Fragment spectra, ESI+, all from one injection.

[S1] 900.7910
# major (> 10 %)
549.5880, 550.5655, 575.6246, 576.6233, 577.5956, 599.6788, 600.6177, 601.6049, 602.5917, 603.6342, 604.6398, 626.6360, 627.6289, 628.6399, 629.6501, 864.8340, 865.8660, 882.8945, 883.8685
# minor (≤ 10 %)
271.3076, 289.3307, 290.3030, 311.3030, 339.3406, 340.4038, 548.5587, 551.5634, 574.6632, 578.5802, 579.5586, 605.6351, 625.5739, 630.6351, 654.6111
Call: Best ion formula, uncertain: C57H104NO6+. The selected precursor is its M+2 isotope peak. tR 27.6 min.

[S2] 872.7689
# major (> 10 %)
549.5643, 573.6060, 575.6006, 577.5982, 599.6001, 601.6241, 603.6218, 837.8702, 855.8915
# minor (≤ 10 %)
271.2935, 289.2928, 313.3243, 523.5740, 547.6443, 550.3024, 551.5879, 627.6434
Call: Best ion formula, uncertain: C55H102NO6+. tR 27.6 min.

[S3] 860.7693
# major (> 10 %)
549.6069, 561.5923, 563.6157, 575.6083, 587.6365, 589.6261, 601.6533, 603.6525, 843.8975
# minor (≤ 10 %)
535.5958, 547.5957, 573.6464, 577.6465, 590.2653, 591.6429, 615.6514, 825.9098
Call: Best ion formula, uncertain: C54H102NO6+. tR 27.6 min.

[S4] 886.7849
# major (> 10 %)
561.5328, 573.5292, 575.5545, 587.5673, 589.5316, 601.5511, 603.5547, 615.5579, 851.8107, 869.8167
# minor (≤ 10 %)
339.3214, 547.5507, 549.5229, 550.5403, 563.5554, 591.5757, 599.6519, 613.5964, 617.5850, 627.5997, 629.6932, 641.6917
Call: Best ion formula, uncertain: C56H104NO6+. tR 27.6 min.

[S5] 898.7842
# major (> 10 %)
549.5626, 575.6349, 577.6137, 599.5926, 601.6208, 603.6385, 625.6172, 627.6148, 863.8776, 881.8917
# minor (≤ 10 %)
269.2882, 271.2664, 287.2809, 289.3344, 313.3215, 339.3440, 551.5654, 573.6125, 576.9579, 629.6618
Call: Best ion formula, uncertain: C57H104NO6+. tR 27.7 min.

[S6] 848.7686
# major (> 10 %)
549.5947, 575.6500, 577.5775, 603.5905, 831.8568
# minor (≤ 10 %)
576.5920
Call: Best ion formula, uncertain: C53H102NO6+. This scan alone may not settle the call. tR 27.7 min.

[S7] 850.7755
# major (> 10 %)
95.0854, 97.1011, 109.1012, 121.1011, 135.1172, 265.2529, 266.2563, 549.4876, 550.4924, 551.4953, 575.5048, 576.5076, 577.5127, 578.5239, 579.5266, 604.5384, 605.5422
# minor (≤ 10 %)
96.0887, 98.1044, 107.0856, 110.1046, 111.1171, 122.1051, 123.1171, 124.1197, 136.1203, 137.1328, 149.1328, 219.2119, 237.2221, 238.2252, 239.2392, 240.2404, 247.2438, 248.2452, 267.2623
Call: Ion formula C53H102NO6+; adduct and structure open. The selected precursor is its M+2 isotope peak. tR 27.7 min.

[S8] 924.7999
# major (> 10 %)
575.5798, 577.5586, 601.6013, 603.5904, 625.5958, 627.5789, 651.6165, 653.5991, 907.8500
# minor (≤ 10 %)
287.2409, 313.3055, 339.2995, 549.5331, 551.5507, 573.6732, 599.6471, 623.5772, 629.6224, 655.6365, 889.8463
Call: Best ion formula, uncertain: C59H106NO6+. tR 27.8 min.

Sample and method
Organism: Homo sapiens
Mass spectrometer: LTQ Orbitrap Velos
Method: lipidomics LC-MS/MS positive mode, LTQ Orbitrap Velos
Extract: chloroform/methanol lipid phase (MPLEx)
Time: 72 h
Material: hepatocarcinoma cell line cells
Treatment: Ebola virus infection
Project: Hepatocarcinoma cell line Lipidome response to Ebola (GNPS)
Tags: omics, lipidomics, Ebola
Accession: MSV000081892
